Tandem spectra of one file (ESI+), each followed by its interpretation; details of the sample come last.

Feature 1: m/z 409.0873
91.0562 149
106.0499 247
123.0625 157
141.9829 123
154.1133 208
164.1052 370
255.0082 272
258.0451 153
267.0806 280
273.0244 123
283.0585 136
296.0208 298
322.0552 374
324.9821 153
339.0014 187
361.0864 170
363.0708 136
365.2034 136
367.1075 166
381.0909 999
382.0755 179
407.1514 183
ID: Precursor loses HCN to 382.0755, CO to 381.0909. Elutes at 3.2 min.

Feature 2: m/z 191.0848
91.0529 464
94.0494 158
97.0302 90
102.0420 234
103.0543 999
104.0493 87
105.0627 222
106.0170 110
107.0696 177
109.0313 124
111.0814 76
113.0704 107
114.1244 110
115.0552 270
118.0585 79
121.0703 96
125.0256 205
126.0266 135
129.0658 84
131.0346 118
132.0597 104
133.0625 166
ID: Candidate ion formulas, none certain: C15H11+, score 0.10. Low-mass fragments fit 97.0302 C5H5O2+. Elutes at 3.9 min.

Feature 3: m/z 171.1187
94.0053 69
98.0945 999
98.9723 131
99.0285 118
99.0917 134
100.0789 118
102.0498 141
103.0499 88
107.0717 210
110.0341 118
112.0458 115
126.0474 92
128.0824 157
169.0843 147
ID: Precursor loses C3H9N to 112.0458. Elutes at 4.7 min.

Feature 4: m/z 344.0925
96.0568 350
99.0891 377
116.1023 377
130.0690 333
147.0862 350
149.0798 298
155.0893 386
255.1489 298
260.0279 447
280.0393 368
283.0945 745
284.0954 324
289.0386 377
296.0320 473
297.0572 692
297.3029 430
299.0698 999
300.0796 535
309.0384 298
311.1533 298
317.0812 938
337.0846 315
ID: Candidate ion formulas, none certain: C13H18N3O6S+, score 0.11. Precursor loses HCN to 317.0812, CH3NO to 299.0698. Elutes at 3.1 min.

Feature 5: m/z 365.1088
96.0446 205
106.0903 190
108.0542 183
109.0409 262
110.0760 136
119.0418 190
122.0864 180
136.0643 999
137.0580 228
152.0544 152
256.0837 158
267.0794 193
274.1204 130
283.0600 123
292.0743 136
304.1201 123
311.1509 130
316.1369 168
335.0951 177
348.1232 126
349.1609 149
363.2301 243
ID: Precursor loses CH2O to 335.0951. Elutes at 2.0 min.

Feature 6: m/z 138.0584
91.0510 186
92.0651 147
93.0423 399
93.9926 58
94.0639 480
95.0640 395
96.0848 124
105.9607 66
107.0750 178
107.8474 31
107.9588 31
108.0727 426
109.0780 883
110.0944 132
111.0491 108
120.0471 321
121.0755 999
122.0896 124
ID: Precursor loses H2O to 120.0471. Elutes at 4.5 min.

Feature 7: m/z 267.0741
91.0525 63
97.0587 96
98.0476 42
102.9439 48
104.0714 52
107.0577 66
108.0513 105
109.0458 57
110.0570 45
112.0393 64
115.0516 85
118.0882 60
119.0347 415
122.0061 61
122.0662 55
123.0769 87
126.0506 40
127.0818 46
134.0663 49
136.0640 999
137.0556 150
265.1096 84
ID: Low-mass fragments fit 118.0882 C5H12NO2+, 104.0714 C4H10NO2+. Elutes at 2.2 min.

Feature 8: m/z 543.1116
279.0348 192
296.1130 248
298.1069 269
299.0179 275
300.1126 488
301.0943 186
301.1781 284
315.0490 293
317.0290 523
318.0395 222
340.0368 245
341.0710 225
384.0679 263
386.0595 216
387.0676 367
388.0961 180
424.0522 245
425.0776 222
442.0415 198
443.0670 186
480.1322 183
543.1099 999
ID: Candidate ion formulas, none certain: C22H27N2O10S2+, score 0.15. Elutes at 3.7 min.

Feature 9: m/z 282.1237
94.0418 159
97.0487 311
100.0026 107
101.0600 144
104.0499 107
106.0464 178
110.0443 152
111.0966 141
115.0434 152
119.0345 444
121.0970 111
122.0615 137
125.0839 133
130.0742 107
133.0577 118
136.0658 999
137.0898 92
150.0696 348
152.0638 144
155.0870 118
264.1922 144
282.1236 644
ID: Tentative composition C11H16N5O4+. A better scan would help confirm this. Elutes at 3.3 min.

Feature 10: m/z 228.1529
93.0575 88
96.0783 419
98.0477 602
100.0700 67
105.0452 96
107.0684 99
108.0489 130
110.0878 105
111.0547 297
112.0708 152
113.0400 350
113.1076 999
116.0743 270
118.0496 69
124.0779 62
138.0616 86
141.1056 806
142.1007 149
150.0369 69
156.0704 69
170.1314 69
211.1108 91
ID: Low-mass fragments fit 113.1076 C6H13N2+. Elutes at 4.6 min.

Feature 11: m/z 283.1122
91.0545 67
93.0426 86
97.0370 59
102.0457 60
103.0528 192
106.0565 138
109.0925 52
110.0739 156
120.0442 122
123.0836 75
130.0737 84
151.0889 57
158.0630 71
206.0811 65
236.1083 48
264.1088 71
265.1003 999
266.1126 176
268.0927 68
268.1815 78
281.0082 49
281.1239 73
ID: Candidate ion formulas, none certain: C13H19N2O3S+, score 0.22. Precursor loses H2O to 265.1003. Elutes at 4.3 min.

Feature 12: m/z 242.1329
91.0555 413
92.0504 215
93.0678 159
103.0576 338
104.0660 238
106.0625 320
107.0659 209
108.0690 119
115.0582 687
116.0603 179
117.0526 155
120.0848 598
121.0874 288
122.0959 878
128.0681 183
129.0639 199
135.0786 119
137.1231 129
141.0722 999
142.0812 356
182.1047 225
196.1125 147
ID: Candidate ion formulas, none certain: C11H20N3OS+, score 0.19. Elutes at 4.9 min.

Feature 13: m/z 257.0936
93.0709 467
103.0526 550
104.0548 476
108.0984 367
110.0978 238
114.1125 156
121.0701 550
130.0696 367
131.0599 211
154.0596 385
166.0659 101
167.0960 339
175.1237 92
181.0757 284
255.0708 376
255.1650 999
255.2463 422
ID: Low-mass fragments fit 110.0978 C7H12N+, 93.0709 C7H9+. Elutes at 5.0 min.

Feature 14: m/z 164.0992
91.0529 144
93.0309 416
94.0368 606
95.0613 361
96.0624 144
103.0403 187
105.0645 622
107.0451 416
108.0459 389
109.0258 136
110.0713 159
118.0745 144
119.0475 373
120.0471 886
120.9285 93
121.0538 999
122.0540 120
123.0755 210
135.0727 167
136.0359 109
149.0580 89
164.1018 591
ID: Unassigned. Elutes at 3.2 min.

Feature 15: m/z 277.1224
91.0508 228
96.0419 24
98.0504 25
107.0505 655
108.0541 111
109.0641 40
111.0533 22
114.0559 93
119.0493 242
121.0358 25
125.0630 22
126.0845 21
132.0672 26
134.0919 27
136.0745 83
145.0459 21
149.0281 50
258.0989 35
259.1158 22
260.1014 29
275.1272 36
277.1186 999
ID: Tentatively cyclo(3-Hydroxy-Pro-Tyr), O=C1NC(Cc2ccc(O)cc2)C(=O)N2CC(O)CC12 or a related isomer (C14H16N2O4, [M+H]+). Estimated probability 0.52. Elutes at 4.3 min.
Peak assignments: 277.1186: C14H17N2O4+ (precursor); 136.0745: C8H10NO+; 119.0493: C8H7O+; 114.0559: C5H8NO2+; 109.0641: C7H9O+; 107.0505: C7H7O+; 91.0508: C2H7N2O2+
Structure candidates for C14H16N2O4 [M+H]+, most likely first: cyclo(3-Hydroxy-Pro-Tyr), O=C1NC(Cc2ccc(O)cc2)C(=O)N2CC(O)CC12, p=0.43; none of these, p=0.57

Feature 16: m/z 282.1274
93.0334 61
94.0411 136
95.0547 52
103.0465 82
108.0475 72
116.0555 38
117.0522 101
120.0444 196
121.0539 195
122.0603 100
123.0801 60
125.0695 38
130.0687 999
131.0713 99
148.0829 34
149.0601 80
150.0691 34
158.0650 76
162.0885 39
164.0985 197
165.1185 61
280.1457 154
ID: Candidate ion formulas, none certain: C13H20N3O2S+, score 0.19. Elutes at 4.9 min.

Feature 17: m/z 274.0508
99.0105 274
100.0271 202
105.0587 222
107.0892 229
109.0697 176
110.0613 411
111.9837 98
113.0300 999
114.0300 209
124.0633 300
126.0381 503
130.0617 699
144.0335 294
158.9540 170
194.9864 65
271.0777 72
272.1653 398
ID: Candidate ion formulas, none certain: C9H12N3O5S+, score 0.33. Elutes at 3.4 min.

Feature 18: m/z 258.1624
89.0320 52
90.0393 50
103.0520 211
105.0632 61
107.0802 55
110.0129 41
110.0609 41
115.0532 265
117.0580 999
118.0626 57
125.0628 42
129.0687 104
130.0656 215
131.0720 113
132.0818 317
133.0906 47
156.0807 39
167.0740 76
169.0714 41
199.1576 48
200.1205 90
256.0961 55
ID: Tentative composition C15H20N3O+. Estimated probability 0.59. Elutes at 4.1 min.
Peak assignments: 132.0818: C9H10N+; 130.0656: C9H8N+; 129.0687: C10H9+; 115.0532: C9H7+; 110.0609: C6H8NO+

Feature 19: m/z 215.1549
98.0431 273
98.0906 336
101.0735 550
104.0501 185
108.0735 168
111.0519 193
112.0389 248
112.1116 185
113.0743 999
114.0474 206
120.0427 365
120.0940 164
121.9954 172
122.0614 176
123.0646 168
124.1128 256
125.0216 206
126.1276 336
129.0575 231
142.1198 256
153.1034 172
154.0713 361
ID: Low-mass fragments fit 124.1128 C8H14N+, 112.1116 C7H14N+, 104.0501 C7H6N+. Elutes at 4.8 min.

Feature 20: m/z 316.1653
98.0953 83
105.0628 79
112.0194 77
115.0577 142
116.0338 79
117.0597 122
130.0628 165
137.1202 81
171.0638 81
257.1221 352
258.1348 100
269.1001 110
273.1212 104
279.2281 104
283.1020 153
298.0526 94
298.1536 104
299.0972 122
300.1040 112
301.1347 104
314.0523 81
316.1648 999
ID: Precursor loses H2O to 298.1536. Low-mass fragments fit 116.0338 C4H6NO3+, 98.0953 C6H12N+. Elutes at 4.9 min.

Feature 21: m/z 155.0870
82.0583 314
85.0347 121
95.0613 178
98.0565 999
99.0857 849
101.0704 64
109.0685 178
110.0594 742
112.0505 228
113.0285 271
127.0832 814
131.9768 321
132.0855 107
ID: Unknown. Elutes at 3.1 min.

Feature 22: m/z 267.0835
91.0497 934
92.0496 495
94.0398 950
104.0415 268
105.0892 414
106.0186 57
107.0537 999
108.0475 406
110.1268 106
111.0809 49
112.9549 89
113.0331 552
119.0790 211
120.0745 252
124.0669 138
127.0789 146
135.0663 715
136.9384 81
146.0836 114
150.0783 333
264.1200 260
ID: Precursor loses C6H8O6 to 91.0497. Low-mass fragments fit 113.0331 C4H5N2O2+. Elutes at 3.7 min.

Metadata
Species: Micromonospora craterilacus
Mass spectrometer: micrOTOF-Q II
Preparation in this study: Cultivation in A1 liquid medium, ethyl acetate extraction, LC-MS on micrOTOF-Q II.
Medium: A1 liquid medium
Extract: ethyl acetate
Material: culture extract
Title: Dataset Creation from GNPS Molcular Networking - LOTE03
Keywords: Marine, Bacteria
